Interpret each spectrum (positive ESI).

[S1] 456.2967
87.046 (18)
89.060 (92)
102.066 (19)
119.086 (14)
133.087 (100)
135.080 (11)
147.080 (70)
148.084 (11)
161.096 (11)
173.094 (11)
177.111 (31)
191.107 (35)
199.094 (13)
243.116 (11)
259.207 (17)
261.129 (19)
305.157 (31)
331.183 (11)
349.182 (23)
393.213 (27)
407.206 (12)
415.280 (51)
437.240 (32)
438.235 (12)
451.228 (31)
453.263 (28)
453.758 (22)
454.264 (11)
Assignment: Fragments with one fitting formula: 119.086 C9H11+, 89.060 C4H9O2+, 87.046 C4H7O2+. Often a marker: 89.060 (polyethylene glycol unit); isomers are possible. Formula candidates: C24H42NO7+ (score 0.18, explains 55%). Retention time: 4.9 min.

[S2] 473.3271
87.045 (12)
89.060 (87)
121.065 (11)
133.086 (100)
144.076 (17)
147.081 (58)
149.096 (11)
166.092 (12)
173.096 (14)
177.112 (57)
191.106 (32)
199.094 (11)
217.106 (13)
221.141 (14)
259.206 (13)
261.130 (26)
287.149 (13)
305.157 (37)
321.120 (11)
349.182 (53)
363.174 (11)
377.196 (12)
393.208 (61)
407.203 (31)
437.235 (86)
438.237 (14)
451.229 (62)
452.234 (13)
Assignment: Fragments with one fitting formula: 89.060 C4H9O2+, 87.045 C4H7O2+. Often a marker: 89.060 (polyethylene glycol unit); isomers are possible. Retention time: 5.0 min.

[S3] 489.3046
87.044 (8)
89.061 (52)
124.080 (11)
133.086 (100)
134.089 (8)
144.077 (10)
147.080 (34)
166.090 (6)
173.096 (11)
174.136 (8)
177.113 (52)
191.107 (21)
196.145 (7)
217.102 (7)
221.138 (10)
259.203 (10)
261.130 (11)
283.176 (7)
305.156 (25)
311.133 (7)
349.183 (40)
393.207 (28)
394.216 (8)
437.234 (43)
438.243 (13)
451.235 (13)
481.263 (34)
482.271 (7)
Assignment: Tentative composition C25H45O9+. The call may need more than this one scan. Retention time: 4.8 min.
Annotated peaks: 87.044: C4H7O2+; 89.061: C4H9O2+; 147.080: C10H11O+; 173.096: C12H13O+; 177.113: C8H17O4+; 191.107: C12H15O2+; 217.102: C17H13+; 221.138: C10H21O5+; 261.130: C19H17O+; 283.176: C12H27O7+; 311.133: C12H23O9+

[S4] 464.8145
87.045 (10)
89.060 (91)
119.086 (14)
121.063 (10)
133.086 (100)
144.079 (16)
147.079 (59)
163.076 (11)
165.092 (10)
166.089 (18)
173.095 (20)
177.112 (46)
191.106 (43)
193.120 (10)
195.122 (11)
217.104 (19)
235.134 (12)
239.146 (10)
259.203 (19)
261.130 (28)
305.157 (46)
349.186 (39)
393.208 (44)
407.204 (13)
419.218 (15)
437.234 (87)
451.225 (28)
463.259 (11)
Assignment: Fragments with one fitting formula: 89.060 C4H9O2+, 87.045 C4H7O2+. Often a marker: 89.060 (polyethylene glycol unit); isomers are possible. Retention time: 5.0 min.

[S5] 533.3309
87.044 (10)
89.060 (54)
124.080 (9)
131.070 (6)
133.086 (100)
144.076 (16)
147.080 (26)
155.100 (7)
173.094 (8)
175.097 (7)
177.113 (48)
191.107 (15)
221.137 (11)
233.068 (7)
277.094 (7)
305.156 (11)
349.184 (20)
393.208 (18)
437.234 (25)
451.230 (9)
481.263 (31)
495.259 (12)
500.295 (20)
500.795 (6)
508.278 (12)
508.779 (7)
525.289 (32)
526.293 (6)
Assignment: Tentative composition C27H49O10+. The call may need more than this one scan. Retention time: 4.9 min.
Annotated peaks: 87.044: C4H7O2+; 89.060: C4H9O2+; 131.070: C6H11O3+; 147.080: C10H11O+; 175.097: C8H15O4+; 177.113: C8H17O4+; 191.107: C12H15O2+; 233.068: C9H13O7+; 277.094: C11H17O8+; 349.184: C16H29O8+

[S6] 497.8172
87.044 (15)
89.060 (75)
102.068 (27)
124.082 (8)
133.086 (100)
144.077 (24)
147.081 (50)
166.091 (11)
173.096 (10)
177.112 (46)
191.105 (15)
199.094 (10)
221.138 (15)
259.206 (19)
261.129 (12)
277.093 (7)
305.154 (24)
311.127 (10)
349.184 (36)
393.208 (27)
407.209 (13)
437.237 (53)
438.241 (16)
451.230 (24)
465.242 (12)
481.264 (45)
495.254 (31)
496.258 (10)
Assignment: Fragments with one fitting formula: 89.060 C4H9O2+, 87.044 C4H7O2+. Often a marker: 89.060 (polyethylene glycol unit); isomers are possible. Retention time: 4.8 min.

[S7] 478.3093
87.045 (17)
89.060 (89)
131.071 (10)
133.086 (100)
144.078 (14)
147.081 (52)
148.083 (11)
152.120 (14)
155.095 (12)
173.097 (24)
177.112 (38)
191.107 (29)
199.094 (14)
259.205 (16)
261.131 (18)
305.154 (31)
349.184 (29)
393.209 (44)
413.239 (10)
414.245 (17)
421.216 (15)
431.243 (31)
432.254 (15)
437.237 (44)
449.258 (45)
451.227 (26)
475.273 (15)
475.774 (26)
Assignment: Fragments with one fitting formula: 89.060 C4H9O2+, 87.045 C4H7O2+. Often a marker: 89.060 (polyethylene glycol unit); isomers are possible. Retention time: 4.8 min.

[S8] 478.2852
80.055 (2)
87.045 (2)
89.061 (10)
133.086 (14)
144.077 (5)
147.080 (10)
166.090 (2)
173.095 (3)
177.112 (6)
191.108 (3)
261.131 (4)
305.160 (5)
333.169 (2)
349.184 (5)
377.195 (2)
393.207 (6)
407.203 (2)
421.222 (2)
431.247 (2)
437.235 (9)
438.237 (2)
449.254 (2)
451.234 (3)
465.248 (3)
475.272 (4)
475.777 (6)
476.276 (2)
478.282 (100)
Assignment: Fragments with one fitting formula: 89.061 C4H9O2+, 87.045 C4H7O2+. Often a marker: 89.061 (polyethylene glycol unit); isomers are possible. Retention time: 4.9 min.

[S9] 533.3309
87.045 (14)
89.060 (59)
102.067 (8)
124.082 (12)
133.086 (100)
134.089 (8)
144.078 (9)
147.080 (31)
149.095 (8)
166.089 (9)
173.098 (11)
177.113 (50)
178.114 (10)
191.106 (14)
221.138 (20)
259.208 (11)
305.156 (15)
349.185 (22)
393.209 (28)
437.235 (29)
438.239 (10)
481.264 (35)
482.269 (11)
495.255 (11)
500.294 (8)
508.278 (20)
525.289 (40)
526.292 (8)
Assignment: Fragments with one fitting formula: 89.060 C4H9O2+, 87.045 C4H7O2+. Often a marker: 89.060 (polyethylene glycol unit); isomers are possible. Retention time: 4.8 min.

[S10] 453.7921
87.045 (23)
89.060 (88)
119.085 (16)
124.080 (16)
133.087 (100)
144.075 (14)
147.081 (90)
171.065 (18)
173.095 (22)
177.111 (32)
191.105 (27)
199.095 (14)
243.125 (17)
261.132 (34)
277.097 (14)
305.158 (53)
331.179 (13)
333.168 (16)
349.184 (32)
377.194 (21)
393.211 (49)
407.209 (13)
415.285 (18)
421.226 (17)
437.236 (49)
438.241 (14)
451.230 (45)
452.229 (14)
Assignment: Fragments with one fitting formula: 89.060 C4H9O2+, 87.045 C4H7O2+. Often a marker: 89.060 (polyethylene glycol unit); isomers are possible. Retention time: 5.0 min.

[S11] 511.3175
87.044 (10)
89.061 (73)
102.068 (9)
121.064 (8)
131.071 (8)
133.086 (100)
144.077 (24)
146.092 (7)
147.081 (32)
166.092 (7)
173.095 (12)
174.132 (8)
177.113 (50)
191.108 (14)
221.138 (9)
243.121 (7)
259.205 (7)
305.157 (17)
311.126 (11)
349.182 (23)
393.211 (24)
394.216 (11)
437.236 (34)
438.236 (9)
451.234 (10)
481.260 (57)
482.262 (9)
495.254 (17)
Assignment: Fragments with one fitting formula: 89.061 C4H9O2+, 87.044 C4H7O2+. Often a marker: 89.061 (polyethylene glycol unit); isomers are possible. Retention time: 4.8 min.

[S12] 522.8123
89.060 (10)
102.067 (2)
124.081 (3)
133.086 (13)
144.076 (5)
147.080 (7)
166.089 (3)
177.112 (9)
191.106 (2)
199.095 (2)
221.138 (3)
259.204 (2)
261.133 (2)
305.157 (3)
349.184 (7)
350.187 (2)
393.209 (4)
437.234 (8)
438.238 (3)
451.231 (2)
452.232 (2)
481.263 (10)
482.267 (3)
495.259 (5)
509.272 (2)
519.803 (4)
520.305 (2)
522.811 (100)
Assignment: Fragments with one fitting formula: 144.076 C5H10N3O2+, 89.060 C4H9O2+. Often a marker: 89.060 (polyethylene glycol unit); isomers are possible. Retention time: 4.8 min.

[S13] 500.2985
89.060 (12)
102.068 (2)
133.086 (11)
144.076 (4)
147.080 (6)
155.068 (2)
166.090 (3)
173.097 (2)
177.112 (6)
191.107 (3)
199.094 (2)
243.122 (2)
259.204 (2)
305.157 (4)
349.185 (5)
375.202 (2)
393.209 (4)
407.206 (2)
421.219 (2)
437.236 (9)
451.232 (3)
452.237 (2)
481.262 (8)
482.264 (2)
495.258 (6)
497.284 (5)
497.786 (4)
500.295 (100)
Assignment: Fragments with one fitting formula: 144.076 C5H10N3O2+, 89.060 C4H9O2+. Often a marker: 89.060 (polyethylene glycol unit); isomers are possible. Retention time: 4.8 min.

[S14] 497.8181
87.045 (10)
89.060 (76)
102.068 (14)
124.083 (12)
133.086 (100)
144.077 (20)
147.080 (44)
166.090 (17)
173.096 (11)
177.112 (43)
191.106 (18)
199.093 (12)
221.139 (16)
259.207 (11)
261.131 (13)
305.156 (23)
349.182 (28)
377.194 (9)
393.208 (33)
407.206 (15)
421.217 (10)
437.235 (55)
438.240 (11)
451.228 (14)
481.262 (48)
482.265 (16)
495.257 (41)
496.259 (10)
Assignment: Fragments with one fitting formula: 89.060 C4H9O2+, 87.045 C4H7O2+. Often a marker: 89.060 (polyethylene glycol unit); isomers are possible. Retention time: 5.0 min.

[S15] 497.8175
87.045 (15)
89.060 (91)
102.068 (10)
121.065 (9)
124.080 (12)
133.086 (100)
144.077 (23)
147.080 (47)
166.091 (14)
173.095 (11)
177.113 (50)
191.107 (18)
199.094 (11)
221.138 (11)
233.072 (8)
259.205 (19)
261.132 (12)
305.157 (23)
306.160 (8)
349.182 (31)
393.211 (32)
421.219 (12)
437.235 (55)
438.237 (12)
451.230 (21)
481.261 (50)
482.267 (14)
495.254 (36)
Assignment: Fragments with one fitting formula: 89.060 C4H9O2+, 87.045 C4H7O2+. Often a marker: 89.060 (polyethylene glycol unit); isomers are possible. Retention time: 4.9 min.

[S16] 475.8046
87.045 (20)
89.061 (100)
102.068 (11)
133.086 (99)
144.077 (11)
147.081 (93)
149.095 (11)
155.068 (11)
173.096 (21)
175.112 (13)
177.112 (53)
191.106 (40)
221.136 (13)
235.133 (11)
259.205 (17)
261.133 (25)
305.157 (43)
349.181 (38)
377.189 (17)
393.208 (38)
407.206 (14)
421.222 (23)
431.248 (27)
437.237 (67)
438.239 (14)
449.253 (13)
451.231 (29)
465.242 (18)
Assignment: Fragments with one fitting formula: 89.061 C4H9O2+, 87.045 C4H7O2+. Often a marker: 89.061 (polyethylene glycol unit); isomers are possible. Retention time: 4.9 min.

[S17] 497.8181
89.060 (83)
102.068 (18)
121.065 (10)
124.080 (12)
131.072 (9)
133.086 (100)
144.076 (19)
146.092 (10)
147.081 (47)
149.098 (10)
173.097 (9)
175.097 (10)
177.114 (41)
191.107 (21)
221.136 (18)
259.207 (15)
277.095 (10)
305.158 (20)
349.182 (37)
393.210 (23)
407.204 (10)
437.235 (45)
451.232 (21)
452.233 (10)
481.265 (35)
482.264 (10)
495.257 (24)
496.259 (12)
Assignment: Fragments with one fitting formula: 144.076 C5H10N3O2+, 89.060 C4H9O2+. Often a marker: 89.060 (polyethylene glycol unit); isomers are possible. Retention time: 4.8 min.

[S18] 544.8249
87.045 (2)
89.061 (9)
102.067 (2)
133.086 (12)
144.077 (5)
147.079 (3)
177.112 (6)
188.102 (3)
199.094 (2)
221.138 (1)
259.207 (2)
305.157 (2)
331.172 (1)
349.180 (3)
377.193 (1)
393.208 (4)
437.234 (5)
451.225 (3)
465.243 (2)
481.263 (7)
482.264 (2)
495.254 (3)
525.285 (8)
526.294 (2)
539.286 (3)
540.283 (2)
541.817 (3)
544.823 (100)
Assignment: Fragments with one fitting formula: 89.061 C4H9O2+, 87.045 C4H7O2+. Often a marker: 89.061 (polyethylene glycol unit); isomers are possible. Retention time: 4.8 min.

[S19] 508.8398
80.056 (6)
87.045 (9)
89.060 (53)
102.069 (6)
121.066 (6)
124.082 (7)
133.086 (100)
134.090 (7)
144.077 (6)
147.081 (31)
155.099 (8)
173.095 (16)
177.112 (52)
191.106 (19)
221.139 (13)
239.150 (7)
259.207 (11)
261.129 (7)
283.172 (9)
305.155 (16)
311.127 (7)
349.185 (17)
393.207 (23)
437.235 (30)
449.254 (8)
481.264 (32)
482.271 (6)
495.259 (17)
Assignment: Fragments with one fitting formula: 89.060 C4H9O2+, 87.045 C4H7O2+. Often a marker: 89.060 (polyethylene glycol unit); isomers are possible. Retention time: 4.8 min.

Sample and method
Sample origin: Homo sapiens
MS platform: maXis
Study design: Fecal samples from people with HIV who use opioids and methamphetamine were profiled by untargeted metabolomics. Each sample was run with and without a buffer, alongside blanks and standard mixes. The design mainly compares the two preparations.
Preparation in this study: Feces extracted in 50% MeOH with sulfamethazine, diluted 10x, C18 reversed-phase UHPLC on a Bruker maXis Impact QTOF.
Material: feces
Treatment: with buffer
Method: C18 RP-UHPLC, Bruker maXis Impact
Extract: 50% methanol
Clinical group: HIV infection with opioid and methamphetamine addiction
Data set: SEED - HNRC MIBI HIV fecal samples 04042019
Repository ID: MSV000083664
